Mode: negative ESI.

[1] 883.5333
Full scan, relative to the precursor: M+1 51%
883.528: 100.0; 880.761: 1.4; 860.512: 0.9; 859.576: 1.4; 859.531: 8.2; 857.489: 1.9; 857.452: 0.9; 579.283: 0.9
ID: Ion formula probably C47H80O13P-. This scan alone may not settle the call. tR 3.1 min.

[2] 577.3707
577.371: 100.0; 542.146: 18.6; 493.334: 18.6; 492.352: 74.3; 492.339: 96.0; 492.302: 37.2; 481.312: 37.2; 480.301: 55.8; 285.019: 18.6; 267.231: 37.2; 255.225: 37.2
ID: Formula candidates: C33H54O6P-, score 0.10. The spectrum may be mixed. tR 3.1 min.

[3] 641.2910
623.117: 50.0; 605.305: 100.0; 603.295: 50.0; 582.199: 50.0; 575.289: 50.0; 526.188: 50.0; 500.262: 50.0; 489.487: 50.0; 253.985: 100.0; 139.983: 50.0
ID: Ion formula probably C28H50O14P-. Another ion of the same compound would help confirm this. Some main peaks are unassigned, so the spectrum may be mixed. The spectrum may be mixed. tR 3.2 min.

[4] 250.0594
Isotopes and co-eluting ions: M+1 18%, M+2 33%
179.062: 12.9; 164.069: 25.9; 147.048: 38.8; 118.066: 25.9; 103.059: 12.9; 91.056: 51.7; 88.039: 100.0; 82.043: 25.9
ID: Formula candidates: C9H16NO3S2-, score 0.25. Low-mass fragments fit 118.066 C8H8N-, 88.039 C3H6NO2-. tR 3.2 min.

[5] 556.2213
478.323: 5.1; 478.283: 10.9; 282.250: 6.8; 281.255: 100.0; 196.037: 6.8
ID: Formula candidates: C26H40NO8P2-, score 0.18. The spectrum may be mixed. tR 3.2 min.

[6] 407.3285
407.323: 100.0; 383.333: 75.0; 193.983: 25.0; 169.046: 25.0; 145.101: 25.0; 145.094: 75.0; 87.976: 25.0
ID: Ion formula probably C24H43N2O3-. Some main peaks are unassigned, so the spectrum may be mixed. The spectrum may be mixed. tR 3.2 min.

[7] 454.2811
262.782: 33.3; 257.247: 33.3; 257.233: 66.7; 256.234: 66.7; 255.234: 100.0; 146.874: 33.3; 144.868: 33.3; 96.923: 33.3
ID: Tentatively the lipid LPE 16:0 (C21H44NO7P, [M-H]-). What was isolated is the M+2 isotope of that ion. tR 3.2 min.

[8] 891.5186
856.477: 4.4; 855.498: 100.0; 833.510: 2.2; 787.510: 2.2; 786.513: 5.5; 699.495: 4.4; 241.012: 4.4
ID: Tentatively the lipid PI 35:3 (C44H79O13P, [M+HCOO]-). Another ion of the same compound would help confirm this. tR 3.3 min.
Peak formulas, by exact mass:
855.498 = C45H76O13P- (2 H2O lost)

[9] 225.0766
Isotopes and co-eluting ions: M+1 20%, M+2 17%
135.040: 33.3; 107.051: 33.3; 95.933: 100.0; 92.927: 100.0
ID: Ion formula probably C11H13O5-. Some main peaks are unassigned, so the spectrum may be mixed. tR 3.3 min.

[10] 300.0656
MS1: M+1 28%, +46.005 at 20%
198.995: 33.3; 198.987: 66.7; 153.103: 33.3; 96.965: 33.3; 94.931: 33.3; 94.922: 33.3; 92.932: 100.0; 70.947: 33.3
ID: Likely inorganic or metal-containing ion. tR 3.3 min.

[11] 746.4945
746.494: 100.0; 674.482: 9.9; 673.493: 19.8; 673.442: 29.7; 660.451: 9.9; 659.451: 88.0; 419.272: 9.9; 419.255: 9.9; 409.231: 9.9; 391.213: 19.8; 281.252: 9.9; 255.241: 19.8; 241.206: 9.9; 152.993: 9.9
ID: Ion formula probably C39H73NO10P-. tR 3.3 min.

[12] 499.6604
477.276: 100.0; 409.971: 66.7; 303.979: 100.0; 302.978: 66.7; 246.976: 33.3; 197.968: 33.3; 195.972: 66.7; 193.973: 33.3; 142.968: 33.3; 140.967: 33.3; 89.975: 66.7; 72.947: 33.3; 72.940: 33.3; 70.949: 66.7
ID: Likely inorganic or metal-containing ion. tR 3.4 min.

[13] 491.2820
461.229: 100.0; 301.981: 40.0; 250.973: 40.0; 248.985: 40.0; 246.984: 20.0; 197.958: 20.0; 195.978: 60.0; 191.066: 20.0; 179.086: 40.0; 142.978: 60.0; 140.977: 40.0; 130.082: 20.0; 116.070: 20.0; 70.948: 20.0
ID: Low-mass fragments fit 116.070 C5H10NO2-. The spectrum may be mixed. tR 3.5 min.

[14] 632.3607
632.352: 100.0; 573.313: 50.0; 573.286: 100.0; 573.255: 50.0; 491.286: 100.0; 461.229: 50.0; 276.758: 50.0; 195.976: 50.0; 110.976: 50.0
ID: Ion formula probably C31H55NO10P-. Another ion of the same compound would help confirm this. tR 3.5 min.
Peak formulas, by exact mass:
461.229 = C22H38O8P- (C9H17NO2 lost)
573.286 = C28H46O10P- (C3H9N lost)
632.352 = precursor

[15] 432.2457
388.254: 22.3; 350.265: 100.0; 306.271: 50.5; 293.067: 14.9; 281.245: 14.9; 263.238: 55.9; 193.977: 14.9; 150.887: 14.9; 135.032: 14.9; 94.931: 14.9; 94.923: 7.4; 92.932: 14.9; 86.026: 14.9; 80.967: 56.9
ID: Ion formula probably C21H38NO6S-. This scan alone may not settle the call. tR 3.5 min.

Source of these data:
Species: Homo sapiens
Mass spectrometer: ABI Sciex 6600 TripleTOF
Study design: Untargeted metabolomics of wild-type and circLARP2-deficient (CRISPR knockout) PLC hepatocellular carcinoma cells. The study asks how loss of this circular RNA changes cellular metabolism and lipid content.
Genotype: circLARP2 knockout
Strain: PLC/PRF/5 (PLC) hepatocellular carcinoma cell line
Material: Cultured cells
Sample: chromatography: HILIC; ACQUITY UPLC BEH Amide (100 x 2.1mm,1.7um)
Project: A Mammalian Conserved Circular RNA CircLARP2 Regulates Hepatocellular Carcinoma Metastasis and Lipid Metabolism (Part 1)
